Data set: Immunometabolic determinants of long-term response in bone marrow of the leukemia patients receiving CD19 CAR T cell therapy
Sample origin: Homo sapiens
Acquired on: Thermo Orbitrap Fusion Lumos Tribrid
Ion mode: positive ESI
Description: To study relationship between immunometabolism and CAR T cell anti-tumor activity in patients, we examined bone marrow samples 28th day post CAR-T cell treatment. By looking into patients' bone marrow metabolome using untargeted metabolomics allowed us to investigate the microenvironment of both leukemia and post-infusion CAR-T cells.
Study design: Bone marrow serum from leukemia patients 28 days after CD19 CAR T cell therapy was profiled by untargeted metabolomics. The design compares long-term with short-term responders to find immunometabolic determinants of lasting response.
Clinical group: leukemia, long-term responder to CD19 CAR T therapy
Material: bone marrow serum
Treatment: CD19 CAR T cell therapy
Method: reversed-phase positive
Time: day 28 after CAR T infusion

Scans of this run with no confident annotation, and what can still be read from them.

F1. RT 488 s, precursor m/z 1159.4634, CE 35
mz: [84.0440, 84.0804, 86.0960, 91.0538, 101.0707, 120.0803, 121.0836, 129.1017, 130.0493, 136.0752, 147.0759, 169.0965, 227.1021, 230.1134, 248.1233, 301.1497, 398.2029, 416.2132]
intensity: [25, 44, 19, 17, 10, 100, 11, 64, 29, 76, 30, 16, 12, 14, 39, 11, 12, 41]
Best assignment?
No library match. No confident formula. By mass alone: 169.0965 C8H13N2O2+, 147.0759 C5H11N2O3+, 136.0752 C8H10NO+, 130.0493 C5H8NO3+, 129.1017 C6H13N2O+, 120.0803 C8H10N+, 101.0707 C4H9N2O+, 91.0538 C7H7+, 86.0960 C5H12N+, 84.0804 C5H10N+, 84.0440 C4H6NO+. Commonly read as 136.0752 (tyrosine immonium), 120.0803 (phenylalanine immonium), 91.0538 (benzyl or tropylium), though other structures fit. The spectrum may be mixed.

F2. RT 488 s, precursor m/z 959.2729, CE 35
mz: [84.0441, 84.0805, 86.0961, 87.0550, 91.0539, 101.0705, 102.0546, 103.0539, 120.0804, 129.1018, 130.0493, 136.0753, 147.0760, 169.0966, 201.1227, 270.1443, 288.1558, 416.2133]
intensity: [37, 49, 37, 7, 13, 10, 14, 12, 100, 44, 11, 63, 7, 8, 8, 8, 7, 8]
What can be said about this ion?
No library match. No confident formula. By mass alone: 169.0966 C8H13N2O2+, 147.0760 C5H11N2O3+, 136.0753 C8H10NO+, 130.0493 C5H8NO3+, 129.1018 C6H13N2O+, 120.0804 C8H10N+, 103.0539 C8H7+, 102.0546 C4H8NO2+, 101.0705 C4H9N2O+, 91.0539 C7H7+, 87.0550 C3H7N2O+, 86.0961 C5H12N+, 84.0805 C5H10N+, 84.0441 C4H6NO+. Commonly read as 136.0753 (tyrosine immonium), 120.0804 (phenylalanine immonium), 86.0961 (leucine or isoleucine immonium), though other structures fit. The spectrum may be mixed.

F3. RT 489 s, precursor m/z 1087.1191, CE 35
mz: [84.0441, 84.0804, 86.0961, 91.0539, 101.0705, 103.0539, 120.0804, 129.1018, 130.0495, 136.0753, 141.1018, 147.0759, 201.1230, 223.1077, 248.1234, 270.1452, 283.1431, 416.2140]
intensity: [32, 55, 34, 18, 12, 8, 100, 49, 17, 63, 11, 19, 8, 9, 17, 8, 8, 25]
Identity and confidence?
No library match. No confident formula. By mass alone: 147.0759 C5H11N2O3+, 141.1018 C7H13N2O+, 136.0753 C8H10NO+, 130.0495 C5H8NO3+, 129.1018 C6H13N2O+, 120.0804 C8H10N+, 103.0539 C8H7+, 101.0705 C4H9N2O+, 91.0539 C7H7+, 86.0961 C5H12N+, 84.0804 C5H10N+, 84.0441 C4H6NO+. Commonly read as 136.0753 (tyrosine immonium), 120.0804 (phenylalanine immonium), 91.0539 (benzyl or tropylium), though other structures fit. The spectrum may be mixed.

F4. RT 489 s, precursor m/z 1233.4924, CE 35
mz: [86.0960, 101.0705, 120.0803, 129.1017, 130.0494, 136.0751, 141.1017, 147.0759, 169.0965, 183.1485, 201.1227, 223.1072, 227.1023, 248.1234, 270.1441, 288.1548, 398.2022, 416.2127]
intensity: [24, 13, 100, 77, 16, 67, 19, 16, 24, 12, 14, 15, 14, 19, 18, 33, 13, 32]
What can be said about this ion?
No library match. No confident formula. By mass alone: 169.0965 C8H13N2O2+, 147.0759 C5H11N2O3+, 141.1017 C7H13N2O+, 136.0751 C8H10NO+, 130.0494 C5H8NO3+, 129.1017 C6H13N2O+, 120.0803 C8H10N+, 101.0705 C4H9N2O+, 86.0960 C5H12N+. Commonly read as 136.0751 (tyrosine immonium), 120.0803 (phenylalanine immonium), 86.0960 (leucine or isoleucine immonium), though other structures fit. The spectrum may be mixed.

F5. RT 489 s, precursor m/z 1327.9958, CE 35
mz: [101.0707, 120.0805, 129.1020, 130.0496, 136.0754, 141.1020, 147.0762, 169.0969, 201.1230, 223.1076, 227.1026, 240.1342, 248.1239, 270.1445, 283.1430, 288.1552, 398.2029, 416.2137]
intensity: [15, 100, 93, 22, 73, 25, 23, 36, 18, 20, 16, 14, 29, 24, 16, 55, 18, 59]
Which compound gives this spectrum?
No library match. No confident formula. By mass alone: 169.0969 C8H13N2O2+, 147.0762 C5H11N2O3+, 141.1020 C7H13N2O+, 136.0754 C8H10NO+, 130.0496 C5H8NO3+, 129.1020 C6H13N2O+, 120.0805 C8H10N+, 101.0707 C4H9N2O+. Commonly read as 136.0754 (tyrosine immonium), 120.0805 (phenylalanine immonium), though other structures fit. The spectrum may be mixed.

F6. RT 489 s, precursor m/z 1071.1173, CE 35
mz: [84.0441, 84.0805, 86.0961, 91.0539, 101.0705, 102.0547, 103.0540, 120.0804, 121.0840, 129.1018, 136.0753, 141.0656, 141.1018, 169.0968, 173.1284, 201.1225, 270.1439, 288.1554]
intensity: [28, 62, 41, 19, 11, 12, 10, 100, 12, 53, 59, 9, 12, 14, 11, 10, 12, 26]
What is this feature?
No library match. No confident formula. By mass alone: 173.1284 C8H17N2O2+, 169.0968 C8H13N2O2+, 141.1018 C7H13N2O+, 141.0656 C6H9N2O2+, 136.0753 C8H10NO+, 129.1018 C6H13N2O+, 120.0804 C8H10N+, 103.0540 C8H7+, 102.0547 C4H8NO2+, 101.0705 C4H9N2O+, 91.0539 C7H7+, 86.0961 C5H12N+, 84.0805 C5H10N+, 84.0441 C4H6NO+. Commonly read as 136.0753 (tyrosine immonium), 120.0804 (phenylalanine immonium), 91.0539 (benzyl or tropylium), though other structures fit. The spectrum may be mixed.

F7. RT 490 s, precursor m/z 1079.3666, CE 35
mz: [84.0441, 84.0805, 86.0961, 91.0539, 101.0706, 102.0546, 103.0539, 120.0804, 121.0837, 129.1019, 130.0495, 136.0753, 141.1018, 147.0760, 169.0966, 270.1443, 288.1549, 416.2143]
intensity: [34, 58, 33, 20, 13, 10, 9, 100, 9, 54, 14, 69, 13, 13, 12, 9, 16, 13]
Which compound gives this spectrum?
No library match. No confident formula. By mass alone: 169.0966 C8H13N2O2+, 147.0760 C5H11N2O3+, 141.1018 C7H13N2O+, 136.0753 C8H10NO+, 130.0495 C5H8NO3+, 129.1019 C6H13N2O+, 120.0804 C8H10N+, 103.0539 C8H7+, 102.0546 C4H8NO2+, 101.0706 C4H9N2O+, 91.0539 C7H7+, 86.0961 C5H12N+, 84.0805 C5H10N+, 84.0441 C4H6NO+. Commonly read as 136.0753 (tyrosine immonium), 120.0804 (phenylalanine immonium), 91.0539 (benzyl or tropylium), though other structures fit. The spectrum may be mixed.

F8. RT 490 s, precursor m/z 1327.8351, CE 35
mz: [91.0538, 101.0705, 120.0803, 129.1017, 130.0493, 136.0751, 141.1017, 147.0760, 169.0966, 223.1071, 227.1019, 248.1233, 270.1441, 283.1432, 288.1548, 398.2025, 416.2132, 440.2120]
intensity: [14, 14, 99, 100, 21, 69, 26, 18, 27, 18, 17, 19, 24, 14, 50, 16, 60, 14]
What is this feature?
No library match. No confident formula. By mass alone: 169.0966 C8H13N2O2+, 147.0760 C5H11N2O3+, 141.1017 C7H13N2O+, 136.0751 C8H10NO+, 130.0493 C5H8NO3+, 129.1017 C6H13N2O+, 120.0803 C8H10N+, 101.0705 C4H9N2O+, 91.0538 C7H7+. Commonly read as 136.0751 (tyrosine immonium), 120.0803 (phenylalanine immonium), though other structures fit.

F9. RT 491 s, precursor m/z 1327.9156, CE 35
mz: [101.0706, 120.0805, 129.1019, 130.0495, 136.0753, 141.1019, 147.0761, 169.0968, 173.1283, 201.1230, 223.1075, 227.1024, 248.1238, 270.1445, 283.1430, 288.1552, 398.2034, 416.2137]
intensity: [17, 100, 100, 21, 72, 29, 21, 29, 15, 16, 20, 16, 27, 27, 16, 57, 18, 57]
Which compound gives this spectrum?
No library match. No confident formula. By mass alone: 173.1283 C8H17N2O2+, 169.0968 C8H13N2O2+, 147.0761 C5H11N2O3+, 141.1019 C7H13N2O+, 136.0753 C8H10NO+, 130.0495 C5H8NO3+, 129.1019 C6H13N2O+, 120.0805 C8H10N+, 101.0706 C4H9N2O+. Commonly read as 136.0753 (tyrosine immonium), 120.0805 (phenylalanine immonium), though other structures fit. The spectrum may be mixed.

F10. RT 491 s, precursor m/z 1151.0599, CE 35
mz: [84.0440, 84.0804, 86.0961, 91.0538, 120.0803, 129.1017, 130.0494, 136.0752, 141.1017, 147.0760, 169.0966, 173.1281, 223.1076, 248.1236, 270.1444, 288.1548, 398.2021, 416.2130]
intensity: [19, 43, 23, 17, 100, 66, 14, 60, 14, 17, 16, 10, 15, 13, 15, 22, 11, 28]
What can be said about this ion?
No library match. No confident formula. By mass alone: 173.1281 C8H17N2O2+, 169.0966 C8H13N2O2+, 147.0760 C5H11N2O3+, 141.1017 C7H13N2O+, 136.0752 C8H10NO+, 130.0494 C5H8NO3+, 129.1017 C6H13N2O+, 120.0803 C8H10N+, 91.0538 C7H7+, 86.0961 C5H12N+, 84.0804 C5H10N+, 84.0440 C4H6NO+. Commonly read as 136.0752 (tyrosine immonium), 120.0803 (phenylalanine immonium), 91.0538 (benzyl or tropylium), though other structures fit. The spectrum may be mixed.

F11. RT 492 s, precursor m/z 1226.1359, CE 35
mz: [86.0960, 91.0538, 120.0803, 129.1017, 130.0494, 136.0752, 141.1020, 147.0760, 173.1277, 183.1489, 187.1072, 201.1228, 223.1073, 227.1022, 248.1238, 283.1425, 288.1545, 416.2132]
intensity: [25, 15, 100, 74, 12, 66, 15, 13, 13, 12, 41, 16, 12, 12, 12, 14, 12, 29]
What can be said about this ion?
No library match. No confident formula. By mass alone: 173.1277 C8H17N2O2+, 147.0760 C5H11N2O3+, 141.1020 C7H13N2O+, 136.0752 C8H10NO+, 130.0494 C5H8NO3+, 129.1017 C6H13N2O+, 120.0803 C8H10N+, 91.0538 C7H7+, 86.0960 C5H12N+. Commonly read as 136.0752 (tyrosine immonium), 120.0803 (phenylalanine immonium), 86.0960 (leucine or isoleucine immonium), though other structures fit.

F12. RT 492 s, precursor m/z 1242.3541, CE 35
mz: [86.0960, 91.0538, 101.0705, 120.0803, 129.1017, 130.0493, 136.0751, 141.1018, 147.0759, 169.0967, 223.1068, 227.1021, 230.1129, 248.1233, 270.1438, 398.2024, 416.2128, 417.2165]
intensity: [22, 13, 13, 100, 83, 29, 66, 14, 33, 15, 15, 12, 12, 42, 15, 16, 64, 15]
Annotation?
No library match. No confident formula. By mass alone: 169.0967 C8H13N2O2+, 147.0759 C5H11N2O3+, 141.1018 C7H13N2O+, 136.0751 C8H10NO+, 130.0493 C5H8NO3+, 129.1017 C6H13N2O+, 120.0803 C8H10N+, 101.0705 C4H9N2O+, 91.0538 C7H7+, 86.0960 C5H12N+. Commonly read as 136.0751 (tyrosine immonium), 120.0803 (phenylalanine immonium), 86.0960 (leucine or isoleucine immonium), though other structures fit. The spectrum may be mixed.

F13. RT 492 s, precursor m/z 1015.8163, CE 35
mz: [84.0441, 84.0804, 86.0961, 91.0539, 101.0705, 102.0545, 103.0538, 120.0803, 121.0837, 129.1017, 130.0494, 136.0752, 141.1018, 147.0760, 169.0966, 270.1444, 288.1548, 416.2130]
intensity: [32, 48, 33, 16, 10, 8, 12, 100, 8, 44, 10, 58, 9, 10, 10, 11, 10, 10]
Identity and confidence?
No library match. No confident formula. By mass alone: 169.0966 C8H13N2O2+, 147.0760 C5H11N2O3+, 141.1018 C7H13N2O+, 136.0752 C8H10NO+, 130.0494 C5H8NO3+, 129.1017 C6H13N2O+, 120.0803 C8H10N+, 103.0538 C8H7+, 102.0545 C4H8NO2+, 101.0705 C4H9N2O+, 91.0539 C7H7+, 86.0961 C5H12N+, 84.0804 C5H10N+, 84.0441 C4H6NO+. Commonly read as 136.0752 (tyrosine immonium), 120.0803 (phenylalanine immonium), 91.0539 (benzyl or tropylium), though other structures fit.

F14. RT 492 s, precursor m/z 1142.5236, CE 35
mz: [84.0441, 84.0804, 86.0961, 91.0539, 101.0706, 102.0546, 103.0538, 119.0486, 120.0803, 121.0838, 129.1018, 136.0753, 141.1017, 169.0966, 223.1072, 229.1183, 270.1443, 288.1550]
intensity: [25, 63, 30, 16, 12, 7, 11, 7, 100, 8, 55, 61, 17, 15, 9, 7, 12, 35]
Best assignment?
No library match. No confident formula. By mass alone: 169.0966 C8H13N2O2+, 141.1017 C7H13N2O+, 136.0753 C8H10NO+, 129.1018 C6H13N2O+, 120.0803 C8H10N+, 103.0538 C8H7+, 102.0546 C4H8NO2+, 101.0706 C4H9N2O+, 91.0539 C7H7+, 86.0961 C5H12N+, 84.0804 C5H10N+, 84.0441 C4H6NO+. Commonly read as 136.0753 (tyrosine immonium), 120.0803 (phenylalanine immonium), 91.0539 (benzyl or tropylium), though other structures fit. The spectrum may be mixed.

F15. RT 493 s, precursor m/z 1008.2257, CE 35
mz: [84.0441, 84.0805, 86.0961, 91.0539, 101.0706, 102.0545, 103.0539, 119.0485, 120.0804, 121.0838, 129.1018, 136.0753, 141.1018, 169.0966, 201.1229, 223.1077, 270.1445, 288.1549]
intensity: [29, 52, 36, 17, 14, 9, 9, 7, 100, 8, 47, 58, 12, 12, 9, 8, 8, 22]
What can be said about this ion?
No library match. No confident formula. By mass alone: 169.0966 C8H13N2O2+, 141.1018 C7H13N2O+, 136.0753 C8H10NO+, 129.1018 C6H13N2O+, 120.0804 C8H10N+, 103.0539 C8H7+, 102.0545 C4H8NO2+, 101.0706 C4H9N2O+, 91.0539 C7H7+, 86.0961 C5H12N+, 84.0805 C5H10N+, 84.0441 C4H6NO+. Commonly read as 136.0753 (tyrosine immonium), 120.0804 (phenylalanine immonium), 91.0539 (benzyl or tropylium), though other structures fit. The spectrum may be mixed.
